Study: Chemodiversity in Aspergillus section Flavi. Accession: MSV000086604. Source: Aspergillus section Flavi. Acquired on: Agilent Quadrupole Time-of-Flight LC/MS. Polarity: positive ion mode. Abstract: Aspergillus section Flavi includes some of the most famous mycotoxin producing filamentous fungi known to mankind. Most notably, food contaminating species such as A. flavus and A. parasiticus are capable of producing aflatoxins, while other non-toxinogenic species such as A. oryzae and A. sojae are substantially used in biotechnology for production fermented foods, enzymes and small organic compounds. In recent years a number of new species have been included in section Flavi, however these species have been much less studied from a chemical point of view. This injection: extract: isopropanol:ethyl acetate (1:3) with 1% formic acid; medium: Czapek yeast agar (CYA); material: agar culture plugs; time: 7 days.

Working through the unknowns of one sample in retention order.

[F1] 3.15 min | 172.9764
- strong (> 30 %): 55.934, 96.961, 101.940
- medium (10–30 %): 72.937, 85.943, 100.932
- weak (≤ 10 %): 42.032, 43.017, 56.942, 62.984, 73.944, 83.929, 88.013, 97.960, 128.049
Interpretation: Reads as inorganic or metal-containing ion.

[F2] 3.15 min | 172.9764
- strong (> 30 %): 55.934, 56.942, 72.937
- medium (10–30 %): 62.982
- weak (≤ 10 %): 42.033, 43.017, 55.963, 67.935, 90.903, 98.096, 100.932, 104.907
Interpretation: Reads as inorganic or metal-containing ion.

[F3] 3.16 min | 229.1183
- strong (> 30 %): 126.099, 211.107 [C10H15N2O3+ (H2O lost)]
- medium (10–30 %): 85.039 [C3H5N2O+], 86.096 [C5H12N+], 96.080 [C6H10N+], 141.100
- weak (≤ 10 %): 72.081 [C4H10N+], 83.084, 98.103, 113.035, 114.092, 125.093, 126.984, 128.042, 130.065, 131.053, 139.087, 169.097 [C8H13N2O2+ (C2H4O2 lost)], 183.074, 211.778, 211.917, 212.108
Interpretation: Best ion formula, uncertain: C10H17N2O4+.
Ranked candidates for C10H16N2O4 [M+H]+: 4-(4-acetylpiperazin-1-yl)-4-oxobutanoic acid, CC(=O)N1CCN(C(=O)CCC(=O)O)CC1: 0.05; CC(C)CC1NC(=O)C(CC(=O)O)NC1=O: 0.05; CCN1C(=O)N(CCC(=O)O)C(C)(C)C1=O (in silico): 0.03; other: 0.87

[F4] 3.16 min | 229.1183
- strong (> 30 %): 85.039 [C3H5N2O+], 113.033 [C4H5N2O2+], 113.107 [C6H13N2+], 141.102 [C7H13N2O+ (C3H4O3 lost)]
- medium (10–30 %): 56.057, 57.070 [C4H9+], 69.033 [C4H5O+], 84.052, 112.062, 130.049 [C5H8NO3+ (C5H9NO lost)]
- weak (≤ 10 %): 41.038 [C3H5+], 44.048 [C2H6N+], 55.054 [C4H7+], 57.085, 72.080 [C4H10N+], 73.037, 83.048 [C5H7O+], 85.064, 86.096 [C5H12N+], 92.057, 124.075 [C7H10NO+], 126.100, 140.002, 152.106 [C9H14NO+ (CH3NO3 lost)], 154.903, 156.100, 169.096 [C8H13N2O2+ (C2H4O2 lost)], 211.991
Interpretation: C10H17N2O4+; most likely C10H16N2O4 as [M+H]+. No structure assigned. Class: Carboxylic acids and derivatives.

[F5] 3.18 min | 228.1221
- strong (> 30 %): 43.017 [C2H3O+], 55.054 [C4H7+]
- medium (10–30 %): 41.037 [C3H5+], 42.033 [C2H4N+], 44.049 [C2H6N+], 60.045 [C2H6NO+], 61.002, 65.039 [C5H5+], 67.053 [C5H7+], 68.049 [C4H6N+], 83.048 [C5H7O+], 112.038
- weak (≤ 10 %): 53.039 [C4H5+], 55.017 [C3H3O+], 55.082, 57.069 [C4H9+], 59.049 [C3H7O+], 61.021, 69.045, 79.054 [C6H7+], 82.065 [C5H8N+], 83.072, 86.095, 86.990, 87.006, 91.051, 94.063, 100.038 [C4H6NO2+], 109.091, 110.058
Interpretation: C11H18NO4+; most likely C11H17NO4 as [M+H]+. No structure assigned.

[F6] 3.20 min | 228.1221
- strong (> 30 %): 55.054 [C4H7+], 83.049 [C5H7O+], 83.085 [C6H11+], 97.101 [C7H13+], 125.096 [C8H13O+]
- medium (10–30 %): 43.017 [C2H3O+], 56.049 [C3H6N+], 57.033 [C3H5O+], 69.070 [C5H9+], 86.024 [C3H4NO2+], 100.037, 107.085 [C8H11+], 109.087, 112.039 [C5H6NO2+], 130.049 [C5H8NO3+ (C6H10O lost)]
- weak (≤ 10 %): 44.049 [C2H6N+], 53.037, 55.017 [C3H3O+], 55.031, 81.069, 84.080 [C5H10N+], 104.033 [C3H6NO3+], 111.079, 112.109, 113.964, 114.055 [C5H8NO2+], 117.933, 136.969, 139.084, 142.124
Interpretation: Best ion formula, uncertain: C11H18NO4+.

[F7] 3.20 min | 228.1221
- strong (> 30 %): 55.054 [C4H7+], 91.054 [C7H7+]
- medium (10–30 %): 41.037, 43.016, 44.049 [C2H6N+], 57.052, 65.038 [C5H5+], 67.054 [C5H7+], 79.053 [C6H7+], 81.069 [C6H9+], 109.089, 122.097 [C8H12N+]
- weak (≤ 10 %): 53.037, 57.033, 58.063, 77.037, 81.056, 111.090
Interpretation: Best ion formula, uncertain: C11H18NO4+.

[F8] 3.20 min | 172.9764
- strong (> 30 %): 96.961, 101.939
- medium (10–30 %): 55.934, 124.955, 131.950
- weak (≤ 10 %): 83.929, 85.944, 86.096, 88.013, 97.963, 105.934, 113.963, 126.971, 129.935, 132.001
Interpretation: Reads as inorganic or metal-containing ion.

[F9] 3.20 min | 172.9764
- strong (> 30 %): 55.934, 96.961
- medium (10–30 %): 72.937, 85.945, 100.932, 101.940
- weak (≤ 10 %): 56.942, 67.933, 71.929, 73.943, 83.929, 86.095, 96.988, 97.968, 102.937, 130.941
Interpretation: Reads as inorganic or metal-containing ion.

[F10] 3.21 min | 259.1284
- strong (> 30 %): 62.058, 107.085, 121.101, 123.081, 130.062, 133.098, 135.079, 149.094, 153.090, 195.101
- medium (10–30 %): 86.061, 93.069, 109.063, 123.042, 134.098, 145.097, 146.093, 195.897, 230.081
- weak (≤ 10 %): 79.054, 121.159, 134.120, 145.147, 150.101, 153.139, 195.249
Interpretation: Ranked ion formulas (unconfirmed): C11H19N2O5+, score 0.38. Small ions: 123.081 C8H11O+, 121.101 C9H13+, 107.085 C8H11+, 93.069 C7H9+, 86.061 C4H8NO+.

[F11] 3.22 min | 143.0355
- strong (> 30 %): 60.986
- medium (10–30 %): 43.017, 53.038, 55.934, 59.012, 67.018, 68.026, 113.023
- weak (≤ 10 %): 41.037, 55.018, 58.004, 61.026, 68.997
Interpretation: Small ions: 55.018 C3H3O+, 53.038 C4H5+.

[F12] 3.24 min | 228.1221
- strong (> 30 %): 41.038 [C3H5+], 55.054 [C4H7+], 70.027, 79.054 [C6H7+]
- medium (10–30 %): 67.053 [C5H7+], 72.044 [C3H6NO+], 81.070 [C6H9+], 82.065 [C5H8N+], 91.056
- weak (≤ 10 %): 44.050 [C2H6N+], 55.082, 68.997 [C3HO2+], 69.044, 77.039 [C6H5+], 82.912, 83.082, 94.065 [C6H8N+], 122.025
Interpretation: Best ion formula, uncertain: C11H18NO4+.

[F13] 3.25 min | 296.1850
- strong (> 30 %): 67.053 [C5H7+], 69.069 [C5H9+], 79.054 [C6H7+], 83.048 [C5H7O+], 96.081 [C6H10N+], 110.059 [C6H8NO+], 112.075 [C6H10NO+], 120.081 [C8H10N+], 123.081 [C8H11O+], 136.076 [C8H10NO+], 138.091 [C8H12NO+], 139.099, 146.095 [C10H12N+], 150.092 [C9H12NO+], 158.096 [C11H12N+], 164.106 [C10H14NO+], 234.150
- medium (10–30 %): 43.054 [C3H7+], 55.054 [C4H7+], 57.033 [C3H5O+], 68.049 [C4H6N+], 70.029 [C3H4NO+], 83.085 [C6H11+], 95.048 [C6H7O+], 110.097 [C7H12N+], 122.096 [C8H12N+], 124.076 [C7H10NO+], 132.081 [C9H10N+], 136.109, 143.087, 148.111 [C10H14N+], 159.104 [C11H13N+•], 174.126, 176.107 [C11H14NO+], 206.154 [C13H20NO+ (C3H6O3 lost)], 216.137 [C14H18NO+ (C2H8O3 lost)]
Interpretation: C16H26NO4+; most likely C16H25NO4 as [M+H]+. No structure assigned.

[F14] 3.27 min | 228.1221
- strong (> 30 %): 41.037 [C3H5+], 42.033 [C2H4N+], 43.017 [C2H3O+], 55.018 [C3H3O+], 79.054 [C6H7+], 80.049 [C5H6N+], 81.070 [C6H9+], 100.038 [C4H6NO2+]
- medium (10–30 %): 44.049 [C2H6N+], 55.054 [C4H7+], 66.045, 83.048, 87.006, 94.063, 112.038, 177.981
- weak (≤ 10 %): 41.063, 94.106
Interpretation: C11H18NO4+; most likely C11H17NO4 as [M+H]+. No structure assigned.

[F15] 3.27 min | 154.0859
- strong (> 30 %): 67.053 [C5H7+ (C3H5NO2 lost)], 67.980, 126.090 [C7H12NO+ (CO lost)]
- medium (10–30 %): 41.037 [C3H5+], 65.038 [C5H5+ (C3H7NO2 lost)], 109.099, 110.061 [C6H8NO+ (C2H4O lost)]
- weak (≤ 10 %): 66.939, 67.097
Interpretation: C8H12NO2+; most likely C8H11NO2 as [M+H]+. No structure assigned.

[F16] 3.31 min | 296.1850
- strong (> 30 %): 45.032, 55.053, 92.049 [C6H6N+], 95.084, 108.080 [C7H10N+], 110.060 [C6H8NO+], 112.075 [C6H10NO+], 119.084 [C9H11+], 124.075 [C7H10NO+], 136.076 [C8H10NO+], 146.058, 160.074, 164.104, 176.106 [C11H14NO+], 190.121 [C12H16NO+], 199.110 [C14H15O+ (C2H11NO3 lost)], 206.153 [C13H20NO+ (C3H6O3 lost)], 211.074, 234.146
- medium (10–30 %): 55.016, 77.039 [C6H5+], 91.054 [C7H7+], 93.070 [C7H9+], 119.095, 120.077, 145.088 [C10H11N+•], 146.098, 158.094, 160.109, 164.145, 173.118 [C9H17O3+], 175.096 [C8H15O4+], 178.088, 186.088, 192.102 [C11H14NO2+], 216.137 [C14H18NO+ (C2H8O3 lost)]
Interpretation: C16H26NO4+; most likely C16H25NO4 as [M+H]+. No structure assigned.
Ranked candidates for C16H25NO4 [M+H]+: 13-phenyl-1,4,7,10-tetraoxa-13-azacyclopentadecane, c1ccc(N2CCOCCOCCOCCOCC2)cc1: 0.14; CCCC(=NOCC)C1C(=O)CC2(CCC(C)C2)OC1=O: 0.05; CC=C(C)C1(C)CC(O)=C(C(CCC)=NOCC)C(=O)O1: 0.03; other: 0.78
